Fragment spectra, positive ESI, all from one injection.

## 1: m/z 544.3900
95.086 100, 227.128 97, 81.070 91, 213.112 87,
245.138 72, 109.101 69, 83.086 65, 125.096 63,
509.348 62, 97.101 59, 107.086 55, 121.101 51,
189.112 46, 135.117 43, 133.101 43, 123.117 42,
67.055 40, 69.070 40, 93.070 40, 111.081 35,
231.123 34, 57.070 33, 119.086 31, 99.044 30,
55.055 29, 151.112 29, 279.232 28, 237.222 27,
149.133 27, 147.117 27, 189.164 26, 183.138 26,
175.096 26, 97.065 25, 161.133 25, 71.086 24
By mass alone: 135.117 C10H15+, 123.117 C9H15+, 109.101 C8H13+, 107.086 C8H11+, 97.101 C7H13+, 95.086 C7H11+, 83.086 C6H11+, 81.070 C6H9+. RT 324 s.

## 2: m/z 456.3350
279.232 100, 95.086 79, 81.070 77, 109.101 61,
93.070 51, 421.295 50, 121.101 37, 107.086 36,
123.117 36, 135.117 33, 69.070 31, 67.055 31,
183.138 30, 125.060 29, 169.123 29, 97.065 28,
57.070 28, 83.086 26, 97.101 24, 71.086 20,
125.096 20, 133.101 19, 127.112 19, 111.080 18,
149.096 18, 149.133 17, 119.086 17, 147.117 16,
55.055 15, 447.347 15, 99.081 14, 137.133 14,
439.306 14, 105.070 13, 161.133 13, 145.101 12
By mass alone: 135.117 C10H15+, 123.117 C9H15+, 109.101 C8H13+, 107.086 C8H11+, 95.086 C7H11+, 93.070 C7H9+, 81.070 C6H9+, 69.070 C5H9+. RT 324 s.

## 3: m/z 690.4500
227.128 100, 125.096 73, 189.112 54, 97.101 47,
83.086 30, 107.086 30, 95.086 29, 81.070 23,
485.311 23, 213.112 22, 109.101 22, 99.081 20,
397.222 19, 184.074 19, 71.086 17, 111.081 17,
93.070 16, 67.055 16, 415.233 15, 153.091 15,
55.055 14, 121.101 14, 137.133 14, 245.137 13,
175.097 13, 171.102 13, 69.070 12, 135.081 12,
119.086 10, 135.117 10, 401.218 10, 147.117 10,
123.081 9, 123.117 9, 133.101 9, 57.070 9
By mass alone: 111.081 C7H11O+, 109.101 C8H13+, 107.086 C8H11+, 97.101 C7H13+, 95.086 C7H11+, 83.086 C6H11+, 81.070 C6H9+, 71.086 C5H11+. RT 325 s.

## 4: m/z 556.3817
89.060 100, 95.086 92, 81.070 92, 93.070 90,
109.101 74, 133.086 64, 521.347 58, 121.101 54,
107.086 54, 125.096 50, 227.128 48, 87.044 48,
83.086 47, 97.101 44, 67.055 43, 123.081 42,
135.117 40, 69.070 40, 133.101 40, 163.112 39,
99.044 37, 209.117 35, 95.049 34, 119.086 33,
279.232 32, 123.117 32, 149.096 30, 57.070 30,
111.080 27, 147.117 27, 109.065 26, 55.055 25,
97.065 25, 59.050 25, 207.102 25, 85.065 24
Neutral losses: H2O + NH3 to 521.347. Ion formula probably C30H54NO8+. This ion alone may not settle the call. Confidence 0.52. RT 325 s.

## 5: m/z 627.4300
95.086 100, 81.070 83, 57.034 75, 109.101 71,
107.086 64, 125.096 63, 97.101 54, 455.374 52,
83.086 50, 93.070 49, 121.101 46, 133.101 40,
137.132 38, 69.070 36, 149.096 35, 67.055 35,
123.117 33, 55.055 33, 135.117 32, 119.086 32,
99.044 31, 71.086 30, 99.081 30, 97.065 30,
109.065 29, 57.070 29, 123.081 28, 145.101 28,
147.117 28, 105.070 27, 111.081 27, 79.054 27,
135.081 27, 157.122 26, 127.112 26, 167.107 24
By mass alone: 109.101 C8H13+, 107.086 C8H11+, 97.101 C7H13+, 95.086 C7H11+, 93.070 C7H9+, 83.086 C6H11+, 81.070 C6H9+, 57.034 C3H5O+. Tentative formulas, best first: C35H63O7S+ 0.49; C31H63O12+ 0.49. RT 325 s.

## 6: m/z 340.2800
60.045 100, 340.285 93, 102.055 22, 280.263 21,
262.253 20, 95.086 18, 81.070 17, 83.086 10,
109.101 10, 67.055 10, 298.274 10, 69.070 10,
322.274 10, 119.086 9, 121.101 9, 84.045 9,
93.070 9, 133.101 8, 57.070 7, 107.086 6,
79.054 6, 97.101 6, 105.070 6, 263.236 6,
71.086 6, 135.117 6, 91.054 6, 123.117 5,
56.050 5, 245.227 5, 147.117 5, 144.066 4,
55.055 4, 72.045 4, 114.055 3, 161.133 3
By mass alone: 109.101 C8H13+, 102.055 C4H8NO2+, 95.086 C7H11+, 83.086 C6H11+, 81.070 C6H9+, 69.070 C5H9+, 67.055 C5H7+, 60.045 C2H6NO+. RT 325 s.

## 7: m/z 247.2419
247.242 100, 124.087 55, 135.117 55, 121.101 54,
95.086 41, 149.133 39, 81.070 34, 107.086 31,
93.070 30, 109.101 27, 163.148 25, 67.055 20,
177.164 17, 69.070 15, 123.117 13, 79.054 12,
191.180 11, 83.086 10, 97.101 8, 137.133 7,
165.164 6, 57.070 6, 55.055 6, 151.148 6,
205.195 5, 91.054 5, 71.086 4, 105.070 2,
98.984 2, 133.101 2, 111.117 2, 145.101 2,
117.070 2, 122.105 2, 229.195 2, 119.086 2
Neutral losses: C4H8 to 191.180. Fragment formulas: 149.133 C11H17+, 135.117 C10H15+, 107.086 C8H11+, 95.086 C7H11+, 93.070 C7H9+, 81.070 C6H9+. Composition C18H31+; not identified further. Confidence 1.00. RT 325 s.

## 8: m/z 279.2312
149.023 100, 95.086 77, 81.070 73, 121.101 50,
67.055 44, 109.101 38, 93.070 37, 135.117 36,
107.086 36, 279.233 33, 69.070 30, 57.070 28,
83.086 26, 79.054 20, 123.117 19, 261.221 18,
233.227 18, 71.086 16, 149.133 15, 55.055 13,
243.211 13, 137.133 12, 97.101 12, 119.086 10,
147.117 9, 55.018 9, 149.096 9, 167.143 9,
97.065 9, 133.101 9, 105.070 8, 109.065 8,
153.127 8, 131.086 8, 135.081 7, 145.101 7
Neutral losses: H2O to 261.221, 2 H2O to 243.211, CH2O2 to 233.227. Fragment formulas: 109.101 C8H13+, 95.086 C7H11+, 81.070 C6H9+, 67.055 C5H7+. Composition C18H31O2+; not identified further. Likely class: Fatty Acyls. May be an in-source fragment. Confidence 1.00. RT 326 s.

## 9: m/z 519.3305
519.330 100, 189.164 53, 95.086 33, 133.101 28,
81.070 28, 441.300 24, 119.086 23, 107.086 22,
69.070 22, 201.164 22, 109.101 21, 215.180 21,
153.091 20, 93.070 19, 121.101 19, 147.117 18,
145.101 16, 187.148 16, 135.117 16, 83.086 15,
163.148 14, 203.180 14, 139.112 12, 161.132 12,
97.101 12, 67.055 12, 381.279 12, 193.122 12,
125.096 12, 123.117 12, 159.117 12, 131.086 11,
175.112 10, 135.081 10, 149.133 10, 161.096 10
Tentative formulas, best first: C30H47O7+ 0.72. The first would be C30H46O7 as [M+H]+. Under C30H47O7+: fragment formulas: 189.164 C14H21+, 95.086 C7H11+, 81.070 C6H9+. RT 326 s.

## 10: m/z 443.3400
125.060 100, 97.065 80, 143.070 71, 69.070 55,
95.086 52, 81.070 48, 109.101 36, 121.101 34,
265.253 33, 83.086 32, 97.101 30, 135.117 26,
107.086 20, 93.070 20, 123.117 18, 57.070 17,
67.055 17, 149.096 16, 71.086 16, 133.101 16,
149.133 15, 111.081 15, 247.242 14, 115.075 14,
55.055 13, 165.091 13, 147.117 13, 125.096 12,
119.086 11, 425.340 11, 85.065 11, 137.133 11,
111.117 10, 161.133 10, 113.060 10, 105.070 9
By mass alone: 143.070 C7H11O3+, 125.060 C7H9O2+, 109.101 C8H13+, 97.065 C6H9O+, 95.086 C7H11+, 83.086 C6H11+, 81.070 C6H9+, 69.070 C5H9+. Tentative formulas, best first: C24H48N2O3P+ 0.11. RT 326 s.

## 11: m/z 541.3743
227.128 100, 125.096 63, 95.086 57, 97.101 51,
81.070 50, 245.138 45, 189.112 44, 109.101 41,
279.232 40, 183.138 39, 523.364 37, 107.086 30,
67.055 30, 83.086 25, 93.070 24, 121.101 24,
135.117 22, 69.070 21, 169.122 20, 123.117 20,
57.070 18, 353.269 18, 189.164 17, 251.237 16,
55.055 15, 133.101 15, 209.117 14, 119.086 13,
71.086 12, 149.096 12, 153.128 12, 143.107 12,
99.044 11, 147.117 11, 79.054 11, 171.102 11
Neutral losses: H2O to 523.364. Assigned ions: 227.128 C12H19O4+, 97.101 C7H13+, 95.086 C7H11+, 81.070 C6H9+. Ion formula probably C30H53O8+. Confidence 0.56. RT 327 s.

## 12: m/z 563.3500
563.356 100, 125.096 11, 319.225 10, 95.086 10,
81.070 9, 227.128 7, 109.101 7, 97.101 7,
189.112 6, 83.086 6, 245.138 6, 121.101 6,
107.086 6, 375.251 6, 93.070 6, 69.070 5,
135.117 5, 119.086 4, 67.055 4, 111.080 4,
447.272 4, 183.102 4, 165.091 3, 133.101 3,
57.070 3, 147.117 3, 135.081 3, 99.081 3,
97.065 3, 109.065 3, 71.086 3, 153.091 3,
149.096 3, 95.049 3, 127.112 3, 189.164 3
By mass alone: 109.101 C8H13+, 107.086 C8H11+, 97.101 C7H13+, 95.086 C7H11+, 93.070 C7H9+, 83.086 C6H11+, 81.070 C6H9+, 69.070 C5H9+. Tentative formulas, best first: C31H51N2O5S+ 0.17. RT 327 s.

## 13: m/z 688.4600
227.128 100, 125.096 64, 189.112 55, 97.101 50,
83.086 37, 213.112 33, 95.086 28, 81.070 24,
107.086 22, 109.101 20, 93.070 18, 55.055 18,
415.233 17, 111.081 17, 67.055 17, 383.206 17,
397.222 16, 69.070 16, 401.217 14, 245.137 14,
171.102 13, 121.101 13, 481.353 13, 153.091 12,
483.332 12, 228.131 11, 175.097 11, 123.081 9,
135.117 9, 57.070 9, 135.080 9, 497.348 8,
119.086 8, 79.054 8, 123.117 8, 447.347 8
By mass alone: 109.101 C8H13+, 107.086 C8H11+, 97.101 C7H13+, 95.086 C7H11+, 93.070 C7H9+, 83.086 C6H11+, 81.070 C6H9+, 55.055 C4H7+. Tentative formulas, best first: C36H66NO11+ 0.15. RT 328 s.

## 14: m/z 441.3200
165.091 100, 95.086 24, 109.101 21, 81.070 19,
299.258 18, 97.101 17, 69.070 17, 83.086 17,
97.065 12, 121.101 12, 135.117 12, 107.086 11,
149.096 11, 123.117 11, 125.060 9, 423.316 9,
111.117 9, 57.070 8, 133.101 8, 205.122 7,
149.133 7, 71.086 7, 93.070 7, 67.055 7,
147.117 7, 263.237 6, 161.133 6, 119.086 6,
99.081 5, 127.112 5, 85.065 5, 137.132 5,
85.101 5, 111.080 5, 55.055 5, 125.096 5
Fragments: 165.091 C10H13O2+, 95.086 C7H11+. Ion formula probably C25H45O6+. Confidence 0.56. RT 328 s.

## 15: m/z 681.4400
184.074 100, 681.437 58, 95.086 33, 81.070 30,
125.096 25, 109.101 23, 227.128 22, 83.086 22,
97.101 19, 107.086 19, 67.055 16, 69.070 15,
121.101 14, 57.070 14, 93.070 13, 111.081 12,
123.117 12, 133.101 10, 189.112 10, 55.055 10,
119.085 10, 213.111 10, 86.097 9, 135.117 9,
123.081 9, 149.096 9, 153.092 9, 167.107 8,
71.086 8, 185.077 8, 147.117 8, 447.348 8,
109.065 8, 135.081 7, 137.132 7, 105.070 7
By mass alone: 109.101 C8H13+, 107.086 C8H11+, 97.101 C7H13+, 95.086 C7H11+, 83.086 C6H11+, 81.070 C6H9+, 69.070 C5H9+, 67.055 C5H7+. RT 329 s.

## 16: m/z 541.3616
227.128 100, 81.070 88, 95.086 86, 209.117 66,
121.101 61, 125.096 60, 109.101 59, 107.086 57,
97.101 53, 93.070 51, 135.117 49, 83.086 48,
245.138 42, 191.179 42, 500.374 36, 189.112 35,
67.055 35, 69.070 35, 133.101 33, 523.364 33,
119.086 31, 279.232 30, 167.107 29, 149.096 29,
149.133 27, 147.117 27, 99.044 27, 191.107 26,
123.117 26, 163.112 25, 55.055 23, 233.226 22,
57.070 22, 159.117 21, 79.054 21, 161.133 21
Ion formula probably C28H55NaO6P+. This ion alone may not settle the call. Confidence 0.74. RT 329 s.

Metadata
Sample origin: Homo sapiens
Instrument: Q Exactive
Method: C18 positive ESI, Q Exactive
Clinical group: healthy
Material: feces
Extract: ethanol-water (9:1)
Title: Amerindians UrbanizationGradient
Tags: feces, urine, skin, urban
